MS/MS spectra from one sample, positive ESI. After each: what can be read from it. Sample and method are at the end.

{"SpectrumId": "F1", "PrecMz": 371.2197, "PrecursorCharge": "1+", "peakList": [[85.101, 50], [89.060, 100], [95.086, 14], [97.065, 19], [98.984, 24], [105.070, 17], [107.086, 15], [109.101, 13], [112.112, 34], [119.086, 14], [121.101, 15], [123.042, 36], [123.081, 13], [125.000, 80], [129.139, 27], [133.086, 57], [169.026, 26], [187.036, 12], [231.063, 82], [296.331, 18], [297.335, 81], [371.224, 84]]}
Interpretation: Fragments with one fitting formula: 133.086 C6H13O3+, 89.060 C4H9O2+, 85.101 C6H13+. Often a marker: 133.086 (polyethylene glycol unit), 89.060 (polyethylene glycol unit); isomers are possible. Formula: undetermined. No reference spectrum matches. Retention 559 s.

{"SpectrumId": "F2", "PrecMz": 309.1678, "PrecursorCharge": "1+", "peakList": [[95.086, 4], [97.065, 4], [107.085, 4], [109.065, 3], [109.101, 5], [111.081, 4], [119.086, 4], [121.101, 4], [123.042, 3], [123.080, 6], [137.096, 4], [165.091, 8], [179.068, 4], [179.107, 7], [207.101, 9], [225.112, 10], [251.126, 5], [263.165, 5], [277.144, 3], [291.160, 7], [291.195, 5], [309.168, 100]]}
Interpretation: Fragments with one fitting formula: 123.080 C8H11O+, 109.101 C8H13+, 97.065 C6H9O+. Formula candidates: C15H26NaO5+ (84% of fragment height). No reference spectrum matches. Retention 560 s.

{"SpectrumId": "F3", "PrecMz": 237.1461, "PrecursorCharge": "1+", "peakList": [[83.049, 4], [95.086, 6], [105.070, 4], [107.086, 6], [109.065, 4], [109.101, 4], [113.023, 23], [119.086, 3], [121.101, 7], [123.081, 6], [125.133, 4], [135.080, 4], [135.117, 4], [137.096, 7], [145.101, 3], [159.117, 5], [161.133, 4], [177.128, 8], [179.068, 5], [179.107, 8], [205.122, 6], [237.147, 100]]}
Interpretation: Likely formula C12H22O3 ([M+Na]+, ion C12H22NaO3+). Another ion of the same compound would help confirm this. Confidence 0.92. Retention 565 s.

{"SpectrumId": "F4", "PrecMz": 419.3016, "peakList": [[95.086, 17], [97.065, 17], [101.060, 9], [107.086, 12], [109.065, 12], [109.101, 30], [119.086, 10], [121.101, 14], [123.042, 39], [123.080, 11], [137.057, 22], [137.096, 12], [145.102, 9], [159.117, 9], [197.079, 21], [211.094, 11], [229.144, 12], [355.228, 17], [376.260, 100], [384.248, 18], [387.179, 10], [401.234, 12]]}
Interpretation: Fragments with one fitting formula: 109.101 C8H13+, 97.065 C6H9O+, 95.086 C7H11+. Formula: undetermined. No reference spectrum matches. Retention 569 s.

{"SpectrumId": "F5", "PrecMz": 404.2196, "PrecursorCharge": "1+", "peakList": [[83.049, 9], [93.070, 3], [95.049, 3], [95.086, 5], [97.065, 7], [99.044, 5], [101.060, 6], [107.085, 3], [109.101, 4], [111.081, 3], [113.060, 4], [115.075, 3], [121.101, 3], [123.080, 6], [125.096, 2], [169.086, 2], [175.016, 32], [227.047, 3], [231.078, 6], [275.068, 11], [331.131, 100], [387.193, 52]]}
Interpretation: Likely metal adduct ion. Confidence 0.57. Retention 575 s.

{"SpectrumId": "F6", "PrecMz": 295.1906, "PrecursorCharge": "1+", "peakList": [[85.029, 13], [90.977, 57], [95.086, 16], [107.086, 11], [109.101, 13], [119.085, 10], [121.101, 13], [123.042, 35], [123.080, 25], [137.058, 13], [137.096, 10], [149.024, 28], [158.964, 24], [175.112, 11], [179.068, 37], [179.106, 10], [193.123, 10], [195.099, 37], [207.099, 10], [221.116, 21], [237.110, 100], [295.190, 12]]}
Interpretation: Fragment formulas: 149.024 C8H5O3+, 123.080 C8H11O+, 121.101 C9H13+, 109.101 C8H13+, 95.086 C7H11+, 85.029 C4H5O2+. Best ion formula, uncertain: C17H27O4+. Retention 586 s.

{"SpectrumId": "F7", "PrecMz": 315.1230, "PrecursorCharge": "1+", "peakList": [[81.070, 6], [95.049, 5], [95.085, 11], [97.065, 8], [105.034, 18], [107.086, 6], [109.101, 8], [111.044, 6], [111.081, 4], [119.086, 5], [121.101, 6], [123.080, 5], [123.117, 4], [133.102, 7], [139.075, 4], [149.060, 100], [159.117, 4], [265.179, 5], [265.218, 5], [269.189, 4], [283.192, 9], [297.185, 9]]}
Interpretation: Fragment formulas: 149.060 C9H9O2+, 109.101 C8H13+, 105.034 C7H5O+, 95.085 C7H11+. Likely Diethylene glycol dibenzoate, O=C(OCCOCCOC(=O)c1ccccc1)c1ccccc1 or a close isomer (C18H18O5, [M+H]+). Confidence 0.74. Retention 598 s.
Chance of each structure for C18H18O5 [M+H]+: Diethylene glycol dibenzoate, O=C(OCCOCCOC(=O)c1ccccc1)c1ccccc1, p=29%; none of these, p=71%

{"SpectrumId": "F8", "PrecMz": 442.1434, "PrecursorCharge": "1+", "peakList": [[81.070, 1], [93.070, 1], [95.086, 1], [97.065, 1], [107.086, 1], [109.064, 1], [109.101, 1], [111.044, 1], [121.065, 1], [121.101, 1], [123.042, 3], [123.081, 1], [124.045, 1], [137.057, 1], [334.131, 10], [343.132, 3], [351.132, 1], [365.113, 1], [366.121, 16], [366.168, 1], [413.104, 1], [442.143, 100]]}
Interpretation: Fragments with one fitting formula: 123.081 C8H11O+, 109.101 C8H13+, 93.070 C7H9+. Formula: undetermined. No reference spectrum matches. Retention 601 s.

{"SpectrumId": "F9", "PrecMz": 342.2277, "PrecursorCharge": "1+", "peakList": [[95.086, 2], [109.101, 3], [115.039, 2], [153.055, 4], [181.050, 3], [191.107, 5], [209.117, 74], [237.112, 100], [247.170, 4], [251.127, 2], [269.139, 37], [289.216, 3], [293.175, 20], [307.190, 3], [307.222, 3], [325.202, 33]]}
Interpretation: Mass differences fit NH3 to 325.202. Fragments: 269.139 C14H21O5+, 209.117 C12H17O3+. Likely formula C18H28O5 ([M+NH4]+, ion C18H32NO5+). Confidence 0.94. Retention 607 s.

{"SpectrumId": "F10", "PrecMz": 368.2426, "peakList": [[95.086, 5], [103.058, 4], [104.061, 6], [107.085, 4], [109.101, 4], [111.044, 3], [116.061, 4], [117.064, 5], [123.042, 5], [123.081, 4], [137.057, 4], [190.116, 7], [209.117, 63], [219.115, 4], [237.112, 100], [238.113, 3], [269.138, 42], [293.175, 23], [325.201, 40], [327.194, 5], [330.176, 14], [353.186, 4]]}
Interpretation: Peaks explained: 237.112 C13H17O4+, 209.117 C12H17O3+. Best ion formula, uncertain: C20H34NO5+. Confidence 0.81. Retention 608 s.

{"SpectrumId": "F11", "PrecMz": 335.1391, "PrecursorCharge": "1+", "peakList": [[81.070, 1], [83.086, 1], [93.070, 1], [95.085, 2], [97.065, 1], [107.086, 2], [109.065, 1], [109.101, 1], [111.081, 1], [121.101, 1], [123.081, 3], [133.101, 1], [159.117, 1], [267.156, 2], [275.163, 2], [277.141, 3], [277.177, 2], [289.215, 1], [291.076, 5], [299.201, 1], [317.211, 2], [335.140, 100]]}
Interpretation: Fragments with one fitting formula: 123.081 C8H11O+, 107.086 C8H11+, 95.085 C7H11+. Formula: undetermined. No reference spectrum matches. Retention 611 s.

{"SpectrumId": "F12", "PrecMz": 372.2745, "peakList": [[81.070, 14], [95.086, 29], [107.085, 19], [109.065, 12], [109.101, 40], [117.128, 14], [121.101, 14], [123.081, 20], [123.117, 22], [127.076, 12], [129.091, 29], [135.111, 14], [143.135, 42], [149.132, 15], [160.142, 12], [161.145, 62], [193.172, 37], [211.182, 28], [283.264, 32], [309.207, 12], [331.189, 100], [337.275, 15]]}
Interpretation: Main product ions: 283.264 C18H35O2+, 109.101 C8H13+. Likely formula C20H34O5 ([M+NH4]+, ion C20H38NO5+). Confidence 0.91. Retention 618 s.

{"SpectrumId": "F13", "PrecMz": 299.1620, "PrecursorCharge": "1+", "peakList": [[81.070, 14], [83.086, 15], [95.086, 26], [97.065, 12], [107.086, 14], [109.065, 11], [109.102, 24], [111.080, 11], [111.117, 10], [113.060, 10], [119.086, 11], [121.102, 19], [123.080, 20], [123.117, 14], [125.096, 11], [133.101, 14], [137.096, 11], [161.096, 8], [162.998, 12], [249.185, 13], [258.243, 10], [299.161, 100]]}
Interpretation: Assigned ions: 123.117 C9H15+, 123.080 C8H11O+, 121.102 C9H13+, 109.102 C8H13+, 95.086 C7H11+, 83.086 C6H11+. Best ion formula, uncertain: C17H24NaO3+. Confidence 0.54. Retention 623 s.

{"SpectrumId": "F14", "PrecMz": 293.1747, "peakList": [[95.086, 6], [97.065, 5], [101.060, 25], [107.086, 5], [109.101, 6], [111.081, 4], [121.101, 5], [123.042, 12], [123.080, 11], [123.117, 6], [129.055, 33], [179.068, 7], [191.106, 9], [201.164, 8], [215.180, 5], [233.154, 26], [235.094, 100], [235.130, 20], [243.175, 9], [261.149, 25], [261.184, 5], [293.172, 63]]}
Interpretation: Mass differences fit CH4O to 261.149, C2H4O2 to 233.154. Fragments: 233.154 C15H21O2+, 129.055 C6H9O3+. Best ion formula, uncertain: C17H25O4+. Retention 639 s.

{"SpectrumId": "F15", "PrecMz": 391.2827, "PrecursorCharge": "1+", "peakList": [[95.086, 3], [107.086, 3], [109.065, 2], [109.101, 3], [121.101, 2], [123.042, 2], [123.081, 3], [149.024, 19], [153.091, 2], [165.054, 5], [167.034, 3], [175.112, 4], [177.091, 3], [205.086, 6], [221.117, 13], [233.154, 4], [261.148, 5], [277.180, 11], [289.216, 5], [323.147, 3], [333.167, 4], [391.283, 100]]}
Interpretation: Best ion formula, uncertain: C22H40NaO4+. A better scan would help confirm this. Retention 640 s.

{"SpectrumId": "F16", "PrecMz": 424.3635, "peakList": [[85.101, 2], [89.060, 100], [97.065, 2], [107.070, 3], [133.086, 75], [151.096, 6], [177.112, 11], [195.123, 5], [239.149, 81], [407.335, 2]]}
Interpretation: Fragment formulas: 239.149 C10H23O6+, 195.123 C8H19O5+, 151.096 C6H15O4+. Likely Laureth-5, CCCCCCCCCCCCOCCOCCOCCOCCOCCO or a close isomer (C22H46O6, [M+NH4]+). Likely class: Organooxygen compounds. Confidence 0.79. Retention 650 s.
Chance of each structure for C22H46O6 [M+NH4]+: Laureth-5, CCCCCCCCCCCCOCCOCCOCCOCCOCCO, p=79%; none of these, p=21%

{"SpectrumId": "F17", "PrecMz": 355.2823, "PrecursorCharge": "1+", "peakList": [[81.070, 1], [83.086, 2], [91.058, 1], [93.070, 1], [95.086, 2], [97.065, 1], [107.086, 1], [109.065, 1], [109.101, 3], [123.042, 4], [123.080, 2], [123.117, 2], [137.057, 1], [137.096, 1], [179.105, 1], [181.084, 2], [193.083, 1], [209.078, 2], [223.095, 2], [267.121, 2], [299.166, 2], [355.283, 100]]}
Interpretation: Tentatively 2-[2-(2-tridecoxyethoxy)ethoxy]ethanol, CCCCCCCCCCCCCOCCOCCOCCO or a related isomer (C19H40O4, [M+Na]+). Another ion of the same compound would help confirm this. Confidence 0.56. Retention 661 s.

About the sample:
Source given for the study: environmental samples
Acquired on: Q Exactive
Time: initial
Setting: dark incubation experiment
Extract: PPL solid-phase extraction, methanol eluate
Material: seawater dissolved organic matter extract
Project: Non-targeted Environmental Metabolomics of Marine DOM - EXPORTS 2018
